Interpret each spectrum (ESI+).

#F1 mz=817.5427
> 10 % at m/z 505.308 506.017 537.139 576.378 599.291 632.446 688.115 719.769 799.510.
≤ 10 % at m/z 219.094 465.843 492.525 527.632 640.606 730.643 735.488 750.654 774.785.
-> Ion formula probably C48H73N4O7+. This ion alone may not settle the call. tR 41.0 min.

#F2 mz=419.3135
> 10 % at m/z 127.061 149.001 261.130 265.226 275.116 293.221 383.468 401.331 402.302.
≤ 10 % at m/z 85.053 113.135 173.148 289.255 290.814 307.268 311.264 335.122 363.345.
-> The ion is C26H43O4+. A better scan would help confirm this. Much of the strong signal is not assigned to this ion. tR 40.3 min.

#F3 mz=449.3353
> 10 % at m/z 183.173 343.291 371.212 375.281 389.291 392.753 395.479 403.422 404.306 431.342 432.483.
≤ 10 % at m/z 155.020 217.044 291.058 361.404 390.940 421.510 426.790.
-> Ion formula probably C26H45N2O4+. A better scan would help confirm this. tR 40.7 min.

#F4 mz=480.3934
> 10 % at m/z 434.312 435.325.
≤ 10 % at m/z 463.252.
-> Formula candidates: C31H50N3O+ 0.19. tR 40.9 min.

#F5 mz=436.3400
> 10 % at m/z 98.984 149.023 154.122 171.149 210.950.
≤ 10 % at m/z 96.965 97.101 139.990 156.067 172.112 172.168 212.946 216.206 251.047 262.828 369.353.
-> Ion formula probably C26H46NO4+. A better scan would help confirm this. Much of the strong signal is not assigned to this ion. tR 40.6 min.

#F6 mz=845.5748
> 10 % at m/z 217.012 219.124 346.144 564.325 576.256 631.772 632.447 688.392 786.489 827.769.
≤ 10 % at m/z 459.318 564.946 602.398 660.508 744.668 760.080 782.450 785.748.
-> Ion formula probably C48H82N2O8P+. A better scan would help confirm this. tR 41.0 min.

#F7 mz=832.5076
> 10 % at m/z 647.538 [C44H71O3+] 734.626 773.551.
≤ 10 % at m/z 184.072 [C5H15NO4P+] 691.136 745.401 769.602.
-> The ion is C46H75NO10P+. A better scan would help confirm this. tR 40.7 min.

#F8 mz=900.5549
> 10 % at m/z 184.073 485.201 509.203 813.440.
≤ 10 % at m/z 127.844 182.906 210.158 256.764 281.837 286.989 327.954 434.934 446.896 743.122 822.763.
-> Ion formula probably C47H83NO13P+. This ion alone may not settle the call. tR 41.0 min.

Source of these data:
Source: Mus musculus
Acquired on: LTQ Orbitrap Velos
Preparation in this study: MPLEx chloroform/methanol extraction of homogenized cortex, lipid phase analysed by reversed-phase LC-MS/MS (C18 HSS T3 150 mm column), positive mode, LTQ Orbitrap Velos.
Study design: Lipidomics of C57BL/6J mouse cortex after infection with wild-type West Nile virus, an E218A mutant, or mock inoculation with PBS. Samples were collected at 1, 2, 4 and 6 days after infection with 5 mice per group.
This injection: extract: MPLEx chloroform/methanol, lipid phase; treatment: wild-type West Nile virus; strain: C57BL/6J; material: brain cortex; method: LC-MS/MS lipidomics, positive mode, C18 150 mm; time: 6 days
Dataset: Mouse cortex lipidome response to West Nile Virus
